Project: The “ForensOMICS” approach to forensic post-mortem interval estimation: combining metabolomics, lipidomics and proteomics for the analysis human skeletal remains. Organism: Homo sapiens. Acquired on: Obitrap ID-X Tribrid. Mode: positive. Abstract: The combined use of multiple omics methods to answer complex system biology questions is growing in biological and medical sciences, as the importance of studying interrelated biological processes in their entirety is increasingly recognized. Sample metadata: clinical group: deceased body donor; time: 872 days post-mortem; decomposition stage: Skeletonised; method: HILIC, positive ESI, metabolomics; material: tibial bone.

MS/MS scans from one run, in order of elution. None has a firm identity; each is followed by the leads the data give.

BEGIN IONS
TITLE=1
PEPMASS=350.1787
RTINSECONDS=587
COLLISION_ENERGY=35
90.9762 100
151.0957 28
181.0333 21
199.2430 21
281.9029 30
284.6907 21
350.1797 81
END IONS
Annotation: Best ion formula, uncertain: C14H25N5NaO4+. This ion alone may not settle the call. Much of the strong signal is not assigned to this ion. The spectrum may be mixed.

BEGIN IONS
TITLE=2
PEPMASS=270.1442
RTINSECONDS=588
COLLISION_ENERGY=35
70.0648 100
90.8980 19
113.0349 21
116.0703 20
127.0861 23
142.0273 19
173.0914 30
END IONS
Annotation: [M+H]+ of C12H19N3O4; a weak lead is Pro-Gly-Pro, O=C(NCC(=O)N1CCCC1C(=O)O)C1CCCN1 or something close to it. (p = 0.67).
Assigned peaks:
- 173.0914 = C7H13N2O3+ (C5H7NO lost)
- 127.0861 = C6H11N2O+
- 116.0703 = C5H10NO2+
- 113.0349 = C4H5N2O2+
- 70.0648 = C4H8N+
Chance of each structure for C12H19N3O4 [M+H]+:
- Pro-Gly-Pro, O=C(NCC(=O)N1CCCC1C(=O)O)C1CCCN1, p=67%
- Pro-Pro-Gly, O=C(O)CNC(=O)C1CCCN1C(=O)C1CCCN1, p=16%
- Gly-Pro-Pro, NCC(=O)N1CCCC1C(=O)N1CCCC1C(=O)O, p=6%
- not listed, p=11%

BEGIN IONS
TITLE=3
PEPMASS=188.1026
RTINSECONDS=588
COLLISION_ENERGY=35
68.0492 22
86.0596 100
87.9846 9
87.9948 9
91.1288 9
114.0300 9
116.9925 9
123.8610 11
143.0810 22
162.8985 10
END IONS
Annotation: [M+H]+ of C7H13N3O3; a weak lead is N-(2-amino-2-oxoethyl)-4-hydroxypyrrolidine-2-carboxamide, NC(=O)CNC(=O)C1CC(O)CN1 or something close to it. Likely class: Carboxylic acids and derivatives. (p = 0.62).
Assigned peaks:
- 143.0810 = C6H11N2O2+ (CH3NO lost)
- 114.0300 = C3H4N3O2+ (C4H10O lost)
- 86.0596 = C4H8NO+
- 68.0492 = C4H6N+
Chance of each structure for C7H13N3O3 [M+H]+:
- N-(2-amino-2-oxoethyl)-4-hydroxypyrrolidine-2-carboxamide, NC(=O)CNC(=O)C1CC(O)CN1, p=62%
- not listed, p=38%

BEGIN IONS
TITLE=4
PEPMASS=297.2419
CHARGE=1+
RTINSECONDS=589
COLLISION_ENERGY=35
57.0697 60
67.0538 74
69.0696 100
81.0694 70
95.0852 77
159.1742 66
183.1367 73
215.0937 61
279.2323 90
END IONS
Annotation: C18H33O3+; most likely C18H32O3 as [M+H]+. No structure assigned. (p = 0.83).
Assigned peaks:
- 183.1367 = C11H19O2+
- 159.1742 = C10H23O+
- 95.0852 = C7H11+
- 81.0694 = C6H9+
- 69.0696 = C5H9+
- 67.0538 = C5H7+
- 57.0697 = C4H9+

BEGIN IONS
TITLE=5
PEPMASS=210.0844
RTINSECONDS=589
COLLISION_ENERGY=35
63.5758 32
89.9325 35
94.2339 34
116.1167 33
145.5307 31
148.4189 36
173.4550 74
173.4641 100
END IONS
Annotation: Ion formula C7H13N3NaO3+; adduct and structure open. This ion alone may not settle the call. Much of the strong signal is not assigned to this ion.

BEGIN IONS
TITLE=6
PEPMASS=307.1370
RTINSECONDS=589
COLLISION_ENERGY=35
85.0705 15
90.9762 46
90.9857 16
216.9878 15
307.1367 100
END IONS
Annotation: Best ion formula, uncertain: C12H20N4NaO4+. This scan alone may not settle the call. The spectrum may be mixed.

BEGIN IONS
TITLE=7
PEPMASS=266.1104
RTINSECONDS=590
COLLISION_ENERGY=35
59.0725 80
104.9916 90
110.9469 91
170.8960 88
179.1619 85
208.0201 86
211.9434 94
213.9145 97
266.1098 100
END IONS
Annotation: Ion formula C10H17N3NaO4+; adduct and structure open. This ion alone may not settle the call. Much of the strong signal is not assigned to this ion.

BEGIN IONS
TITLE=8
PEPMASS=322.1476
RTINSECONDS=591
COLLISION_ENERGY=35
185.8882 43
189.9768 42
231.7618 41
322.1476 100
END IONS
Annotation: Best ion formula, uncertain: C12H21N5NaO4+. This scan alone may not settle the call. Much of the strong signal is not assigned to this ion.
